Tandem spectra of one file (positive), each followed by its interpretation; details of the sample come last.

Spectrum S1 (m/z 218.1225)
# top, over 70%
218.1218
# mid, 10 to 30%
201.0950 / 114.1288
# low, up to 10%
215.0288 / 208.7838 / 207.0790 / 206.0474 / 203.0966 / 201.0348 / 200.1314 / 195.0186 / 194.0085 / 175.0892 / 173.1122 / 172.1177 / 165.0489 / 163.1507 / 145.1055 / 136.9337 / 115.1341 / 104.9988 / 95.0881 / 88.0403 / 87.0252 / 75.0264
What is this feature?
Tentative composition C10H20NO2S+. This spectrum alone may not be enough to confirm it. Elutes at 2.3 min.
Ranked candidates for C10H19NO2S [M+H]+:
2-hexyl-1,3-thiazolidine-4-carboxylic acid, CCCCCCC1NC(C(=O)O)CS1 0.28
other 0.72
Fragment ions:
75.0264: C3H7S+
88.0403: C3H6NO2+
114.1288: C7H16N+
145.1055: C8H17S+ (C2H3NO2 lost)
201.0950: C10H17O2S+ (NH3 lost)
218.1218: C10H20NO2S+ (precursor)

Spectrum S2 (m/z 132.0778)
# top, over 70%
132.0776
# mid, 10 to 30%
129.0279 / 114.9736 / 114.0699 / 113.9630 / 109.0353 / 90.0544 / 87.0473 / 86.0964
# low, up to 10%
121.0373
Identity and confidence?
Tentative composition C4H10N3O2+. This spectrum alone may not be enough to confirm it. Elutes at 2.3 min.

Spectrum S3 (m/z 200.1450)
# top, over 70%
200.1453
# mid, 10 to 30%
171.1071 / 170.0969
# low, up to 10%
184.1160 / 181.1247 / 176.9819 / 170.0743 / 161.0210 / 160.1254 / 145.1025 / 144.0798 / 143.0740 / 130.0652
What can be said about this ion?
Likely formula C14H17N ([M+H]+, ion C14H18N+). This scan alone may not settle the call. Elutes at 2.2 min.
Fragment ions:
130.0652: C9H8N+ (C5H10 lost)
143.0740: C10H9N+•
145.1025: C11H13+ (C3H5N lost)
170.0969: C12H12N+ (C2H6 lost)
200.1453: C14H18N+ (precursor)

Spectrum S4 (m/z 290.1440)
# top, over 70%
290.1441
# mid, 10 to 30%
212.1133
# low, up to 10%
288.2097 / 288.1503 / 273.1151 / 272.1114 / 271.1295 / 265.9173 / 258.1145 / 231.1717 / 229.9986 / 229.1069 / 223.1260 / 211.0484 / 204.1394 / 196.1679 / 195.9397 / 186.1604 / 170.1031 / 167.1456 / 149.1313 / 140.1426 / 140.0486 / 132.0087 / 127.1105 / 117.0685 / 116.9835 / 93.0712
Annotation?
Low-mass fragments fit 93.0712 C7H9+. Elutes at 2.3 min.

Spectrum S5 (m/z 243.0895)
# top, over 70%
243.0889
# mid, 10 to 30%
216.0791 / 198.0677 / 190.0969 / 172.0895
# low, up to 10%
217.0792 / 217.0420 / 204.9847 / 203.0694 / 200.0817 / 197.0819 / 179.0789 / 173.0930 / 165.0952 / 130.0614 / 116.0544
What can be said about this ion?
Tentative composition C12H11N4O2+. This scan alone may not settle the call. Elutes at 2.2 min.

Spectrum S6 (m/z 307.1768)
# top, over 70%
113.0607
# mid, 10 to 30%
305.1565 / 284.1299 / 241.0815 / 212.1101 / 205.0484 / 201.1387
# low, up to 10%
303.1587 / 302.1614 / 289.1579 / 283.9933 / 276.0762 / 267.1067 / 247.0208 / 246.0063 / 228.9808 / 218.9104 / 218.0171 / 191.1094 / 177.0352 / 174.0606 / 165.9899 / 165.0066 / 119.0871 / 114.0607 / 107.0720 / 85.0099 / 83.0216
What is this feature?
Low-mass fragments fit 113.0607 C6H9O2+. Elutes at 2.3 min.

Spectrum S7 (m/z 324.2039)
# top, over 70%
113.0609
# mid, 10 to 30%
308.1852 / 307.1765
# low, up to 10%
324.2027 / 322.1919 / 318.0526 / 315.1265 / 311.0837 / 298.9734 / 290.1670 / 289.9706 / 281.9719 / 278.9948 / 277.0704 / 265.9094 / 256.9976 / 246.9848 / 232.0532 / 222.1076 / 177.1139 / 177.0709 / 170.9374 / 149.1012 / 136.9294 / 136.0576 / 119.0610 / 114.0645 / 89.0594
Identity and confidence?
Tentative composition C15H26N5O3+. Elutes at 2.3 min.
Fragment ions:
113.0609: C6H9O2+
119.0610: C7H7N2+
307.1765: C15H23N4O3+ (NH3 lost)
308.1852: C15H24N4O3+•
324.2027: C15H26N5O3+ (precursor)

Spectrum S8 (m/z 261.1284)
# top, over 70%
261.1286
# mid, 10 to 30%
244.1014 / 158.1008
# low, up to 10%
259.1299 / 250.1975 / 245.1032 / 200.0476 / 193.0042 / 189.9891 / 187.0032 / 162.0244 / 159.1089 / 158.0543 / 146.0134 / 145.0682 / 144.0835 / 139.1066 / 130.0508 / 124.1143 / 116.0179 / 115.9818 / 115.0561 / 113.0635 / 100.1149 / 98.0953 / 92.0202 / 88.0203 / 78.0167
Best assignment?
Tentative composition C11H21N2O3S+. Elutes at 2.3 min.
Fragment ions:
115.9818: C3H2NO2S+
116.0179: C4H6NOS+
130.0508: C5H8NO3+
145.0682: C7H13OS+
158.1008: C8H16NS+
244.1014: C11H18NO3S+ (NH3 lost)
261.1286: C11H21N2O3S+ (precursor)

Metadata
Species: Mus musculus
Mass spectrometer: Bruker impact HD (Q-TOF)
Preparation in this study: Untargeted LC-MS/MS on a Bruker impact HD Q-TOF of extracts from maternal and fetal tissues, serum, urine, feces and cecal content.
Run details: time: embryonic day 17.5; material: maternal brain
Dataset: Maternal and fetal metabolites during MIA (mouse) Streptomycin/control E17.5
